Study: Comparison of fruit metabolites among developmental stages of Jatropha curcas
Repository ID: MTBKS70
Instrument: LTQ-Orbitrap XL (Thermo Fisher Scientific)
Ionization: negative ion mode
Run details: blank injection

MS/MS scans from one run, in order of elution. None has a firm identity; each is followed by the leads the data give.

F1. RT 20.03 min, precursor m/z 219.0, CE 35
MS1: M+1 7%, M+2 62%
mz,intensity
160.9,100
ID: Ion formula probably C8H5Cl2O3-. This scan alone may not settle the call.

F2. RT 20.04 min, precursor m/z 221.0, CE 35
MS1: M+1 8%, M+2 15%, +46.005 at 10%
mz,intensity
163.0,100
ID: Ion formula C8H5Cl2O3-; adduct and structure open. The selected precursor is its M+2 isotope peak.

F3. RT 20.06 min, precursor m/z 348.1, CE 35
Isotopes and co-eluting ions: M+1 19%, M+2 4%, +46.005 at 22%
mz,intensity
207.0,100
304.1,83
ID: [M-H]- of C16H19N3O4S; a weak lead is Ampicillin, CC1(C)SC2C(NC(=O)C(N)c3ccccc3)C(=O)N2C1C(=O)O or something close to it. This scan alone may not settle the call. Estimated probability 0.56.
Chance of each structure for C16H19N3O4S [M-H]-: Ampicillin, CC1(C)SC2C(NC(=O)C(N)c3ccccc3)C(=O)N2C1C(=O)O 0.56; CC1(C)SC2CN(NC(=O)Cc3ccccc3)C(=O)N2C1C(=O)O 0.06; Penicillin T, CC1(C)SC2C(NC(=O)Cc3ccc(N)cc3)C(=O)N2C1C(=O)O 0.06; cephradine, CC1=C(C(=O)O)N2C(=O)C(NC(=O)C(N)C3=CCC=CC3)C2SC1 0.04; something else 0.28

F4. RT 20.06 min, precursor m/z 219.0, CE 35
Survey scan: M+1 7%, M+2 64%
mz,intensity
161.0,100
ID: Ion formula C8H5Cl2O3-; adduct and structure open. This scan alone may not settle the call.

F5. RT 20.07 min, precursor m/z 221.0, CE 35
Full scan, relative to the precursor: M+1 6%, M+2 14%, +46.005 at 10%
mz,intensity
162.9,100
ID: Ion formula probably C8H5Cl2O3-. The selected precursor is its M+2 isotope peak.

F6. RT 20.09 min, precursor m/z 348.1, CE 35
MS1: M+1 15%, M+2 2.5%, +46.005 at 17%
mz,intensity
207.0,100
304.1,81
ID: [M-H]- of C16H19N3O4S; a weak lead is Ampicillin, CC1(C)SC2C(NC(=O)C(N)c3ccccc3)C(=O)N2C1C(=O)O or something close to it. This scan alone may not settle the call. Estimated probability 0.56.
Chance of each structure for C16H19N3O4S [M-H]-: Ampicillin, CC1(C)SC2C(NC(=O)C(N)c3ccccc3)C(=O)N2C1C(=O)O 0.56; CC1(C)SC2CN(NC(=O)Cc3ccccc3)C(=O)N2C1C(=O)O 0.06; Penicillin T, CC1(C)SC2C(NC(=O)Cc3ccc(N)cc3)C(=O)N2C1C(=O)O 0.06; cephradine, CC1=C(C(=O)O)N2C(=O)C(NC(=O)C(N)C3=CCC=CC3)C2SC1 0.04; something else 0.28

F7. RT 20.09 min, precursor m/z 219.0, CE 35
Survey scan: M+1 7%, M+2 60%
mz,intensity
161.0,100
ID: Ion formula C8H5Cl2O3-; adduct and structure open. This scan alone may not settle the call.

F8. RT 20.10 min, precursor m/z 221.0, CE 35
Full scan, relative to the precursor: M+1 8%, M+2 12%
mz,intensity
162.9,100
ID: Ion formula C8H5Cl2O3-; adduct and structure open. The selected precursor is its M+2 isotope peak.

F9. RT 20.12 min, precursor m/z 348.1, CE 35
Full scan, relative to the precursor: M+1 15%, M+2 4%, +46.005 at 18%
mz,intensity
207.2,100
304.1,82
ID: Ion formula probably C16H18N3O4S-. This scan alone may not settle the call.

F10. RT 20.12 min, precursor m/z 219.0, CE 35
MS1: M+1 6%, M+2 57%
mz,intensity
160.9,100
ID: Ion formula probably C8H5Cl2O3-. This scan alone may not settle the call.

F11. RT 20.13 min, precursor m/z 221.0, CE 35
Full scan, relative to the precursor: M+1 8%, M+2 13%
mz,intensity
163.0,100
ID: Ion formula C8H5Cl2O3-; adduct and structure open. The selected precursor is its M+2 isotope peak.

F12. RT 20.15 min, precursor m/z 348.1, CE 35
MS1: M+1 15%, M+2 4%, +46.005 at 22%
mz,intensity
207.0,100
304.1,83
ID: [M-H]- of C16H19N3O4S; a weak lead is Ampicillin, CC1(C)SC2C(NC(=O)C(N)c3ccccc3)C(=O)N2C1C(=O)O or something close to it. This scan alone may not settle the call. Estimated probability 0.56.
Chance of each structure for C16H19N3O4S [M-H]-: Ampicillin, CC1(C)SC2C(NC(=O)C(N)c3ccccc3)C(=O)N2C1C(=O)O 0.56; CC1(C)SC2CN(NC(=O)Cc3ccccc3)C(=O)N2C1C(=O)O 0.06; Penicillin T, CC1(C)SC2C(NC(=O)Cc3ccc(N)cc3)C(=O)N2C1C(=O)O 0.06; cephradine, CC1=C(C(=O)O)N2C(=O)C(NC(=O)C(N)C3=CCC=CC3)C2SC1 0.04; something else 0.28

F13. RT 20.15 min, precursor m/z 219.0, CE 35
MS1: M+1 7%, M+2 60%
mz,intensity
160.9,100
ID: Ion formula C8H5Cl2O3-; adduct and structure open. This scan alone may not settle the call.

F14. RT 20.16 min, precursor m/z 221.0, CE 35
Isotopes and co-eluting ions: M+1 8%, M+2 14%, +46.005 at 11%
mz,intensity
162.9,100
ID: Ion formula probably C8H5Cl2O3-. The selected precursor is its M+2 isotope peak.

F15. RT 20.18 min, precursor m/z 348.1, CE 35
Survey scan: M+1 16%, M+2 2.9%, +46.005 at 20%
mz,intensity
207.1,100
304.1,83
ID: Ion formula probably C16H18N3O4S-. This scan alone may not settle the call.

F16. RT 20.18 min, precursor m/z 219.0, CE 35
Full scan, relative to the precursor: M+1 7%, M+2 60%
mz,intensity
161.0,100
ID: Ion formula C8H5Cl2O3-; adduct and structure open.

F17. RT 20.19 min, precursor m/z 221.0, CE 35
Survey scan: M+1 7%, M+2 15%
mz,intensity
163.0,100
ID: [M-H]- of C8H6Cl2O3; a weak lead is 2,4-Dichlorophenoxyacetic acid, O=C(O)COc1ccc(Cl)cc1Cl or something close to it. The selected precursor is its M+2 isotope peak. Estimated probability 0.61.

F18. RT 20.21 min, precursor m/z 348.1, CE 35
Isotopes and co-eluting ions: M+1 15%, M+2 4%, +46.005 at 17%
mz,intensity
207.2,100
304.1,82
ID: Ion formula probably C16H18N3O4S-. This scan alone may not settle the call.

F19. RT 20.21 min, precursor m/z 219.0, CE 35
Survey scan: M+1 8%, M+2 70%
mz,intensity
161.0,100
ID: Ion formula C8H5Cl2O3-; adduct and structure open. This scan alone may not settle the call.

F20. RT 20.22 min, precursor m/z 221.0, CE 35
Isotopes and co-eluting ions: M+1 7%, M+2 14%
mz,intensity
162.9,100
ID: Ion formula probably C8H5Cl2O3-. The selected precursor is its M+2 isotope peak.

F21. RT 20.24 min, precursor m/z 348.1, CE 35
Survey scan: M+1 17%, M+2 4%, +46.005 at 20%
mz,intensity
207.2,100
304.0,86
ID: Ion formula probably C16H18N3O4S-. This scan alone may not settle the call.

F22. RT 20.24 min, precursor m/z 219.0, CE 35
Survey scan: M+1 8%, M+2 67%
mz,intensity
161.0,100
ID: Ion formula probably C8H5Cl2O3-. This scan alone may not settle the call.
